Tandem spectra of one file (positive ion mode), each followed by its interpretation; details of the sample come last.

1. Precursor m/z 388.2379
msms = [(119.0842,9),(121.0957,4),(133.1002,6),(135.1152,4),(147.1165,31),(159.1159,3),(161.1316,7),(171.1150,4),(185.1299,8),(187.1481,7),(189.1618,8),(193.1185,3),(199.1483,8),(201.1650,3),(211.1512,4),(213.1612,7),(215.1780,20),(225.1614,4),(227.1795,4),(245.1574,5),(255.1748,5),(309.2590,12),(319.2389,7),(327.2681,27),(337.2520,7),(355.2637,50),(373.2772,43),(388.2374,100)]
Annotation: By mass alone: 171.1150 C13H15+, 161.1316 C12H17+, 159.1159 C12H15+, 147.1165 C11H15+, 135.1152 C10H15+, 133.1002 C10H13+, 121.0957 C4H13N2O2+, 119.0842 C9H11+. tR 302 s.

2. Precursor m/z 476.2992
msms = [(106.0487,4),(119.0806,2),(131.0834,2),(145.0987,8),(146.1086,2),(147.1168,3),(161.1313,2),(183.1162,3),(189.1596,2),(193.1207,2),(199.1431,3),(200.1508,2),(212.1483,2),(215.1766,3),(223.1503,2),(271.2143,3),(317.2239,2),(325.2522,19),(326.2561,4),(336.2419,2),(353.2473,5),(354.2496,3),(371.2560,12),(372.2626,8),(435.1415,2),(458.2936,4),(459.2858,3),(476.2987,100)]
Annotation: Ion formula probably C27H42NO6+. tR 271 s.
Peak formulas, by exact mass: 476.2987: precursor; 372.2626: C24H36O3+•; 371.2560: C24H35O3+; 353.2473: C24H33O2+; 336.2419: C24H32O+•; 325.2522: C23H33O+; 317.2239: C24H29+; 215.1766: C16H23+; 193.1207: C12H17O2+; 183.1162: C14H15+; 161.1313: C12H17+; 147.1168: C11H15+; 106.0487: C3H8NO3+

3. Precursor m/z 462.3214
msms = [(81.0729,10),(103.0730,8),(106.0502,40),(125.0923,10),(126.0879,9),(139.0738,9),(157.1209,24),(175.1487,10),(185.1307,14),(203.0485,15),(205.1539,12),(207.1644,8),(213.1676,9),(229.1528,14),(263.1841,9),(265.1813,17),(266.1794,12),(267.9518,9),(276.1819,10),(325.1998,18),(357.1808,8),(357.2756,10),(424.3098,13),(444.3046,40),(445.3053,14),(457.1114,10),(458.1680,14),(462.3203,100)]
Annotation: Likely formula C27H43NO5 ([M+H]+, ion C27H44NO5+). tR 325 s.

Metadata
Source: Homo sapiens
MS platform: maXis
Study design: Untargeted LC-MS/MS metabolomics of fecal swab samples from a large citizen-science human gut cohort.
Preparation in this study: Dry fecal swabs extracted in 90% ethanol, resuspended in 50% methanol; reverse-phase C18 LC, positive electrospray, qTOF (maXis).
Material: feces
Clinical group: healthy
Extract: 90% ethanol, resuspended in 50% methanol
Study: AmericanGut3K dataset
